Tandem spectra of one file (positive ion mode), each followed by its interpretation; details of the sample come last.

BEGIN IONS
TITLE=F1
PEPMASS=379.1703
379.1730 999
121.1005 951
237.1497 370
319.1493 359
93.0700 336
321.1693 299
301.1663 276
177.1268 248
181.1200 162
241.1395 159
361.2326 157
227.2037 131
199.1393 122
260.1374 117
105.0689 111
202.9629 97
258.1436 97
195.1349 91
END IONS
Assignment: Likely formula C18H28O7 ([M+Na]+, ion C18H28NaO7+). A better scan would help confirm this. Observed at 4.6 min.
Peaks: 93.0700 C7H9+ | 105.0689 C8H9+ | 121.1005 C9H13+ | 177.1268 C12H17O+ | 181.1200 C9H18NaO2+ | 195.1349 C10H20NaO2+ | 241.1395 C11H22NaO4+ | 260.1374 C14H21NaO3+• | 319.1493 C16H24NaO5+ loss of C2H4O2 | 321.1693 C18H25O5+ loss of H3NaO2 | 379.1730 C18H28NaO7+ (precursor)

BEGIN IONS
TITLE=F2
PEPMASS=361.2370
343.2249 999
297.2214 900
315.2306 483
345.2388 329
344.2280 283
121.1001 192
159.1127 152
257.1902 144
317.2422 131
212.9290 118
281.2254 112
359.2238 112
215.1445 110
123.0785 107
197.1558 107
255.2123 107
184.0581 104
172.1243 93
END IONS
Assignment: Likely formula C22H32O4 ([M+H]+, ion C22H33O4+). Observed at 4.7 min.
Peaks: 121.1001 C9H13+ | 257.1902 C18H25O+ | 281.2254 C21H29+ loss of CH4O4 | 297.2214 C21H29O+ loss of CH2O2 + H2O | 315.2306 C21H31O2+ loss of CH2O2 | 343.2249 C22H31O3+ loss of H2O
Structure candidates for C22H32O4 [M+H]+, most likely first: CC(C(=O)O)C1CCC2C3CCC4CC5CCC4(C)C3(O5)C(=O)CC12C, p=7% | CC(=O)C1CCC2C3CC=C4CC(O)CC(OC=O)C4(C)C3CCC12C, p=6% | other, p=87%

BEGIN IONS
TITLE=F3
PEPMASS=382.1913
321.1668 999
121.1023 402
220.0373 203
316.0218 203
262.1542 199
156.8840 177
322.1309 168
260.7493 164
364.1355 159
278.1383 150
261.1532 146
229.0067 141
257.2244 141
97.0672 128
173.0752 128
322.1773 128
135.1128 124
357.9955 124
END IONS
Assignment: Tentative composition C22H25FN3O2+. A better scan would help confirm this. Observed at 4.7 min.

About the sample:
Species: Homo sapiens
Acquired on: maXis
Study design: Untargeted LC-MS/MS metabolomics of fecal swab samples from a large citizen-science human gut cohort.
Clinical group: healthy
Material: feces
Extract: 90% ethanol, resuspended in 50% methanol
Project: AmericanGut3K dataset
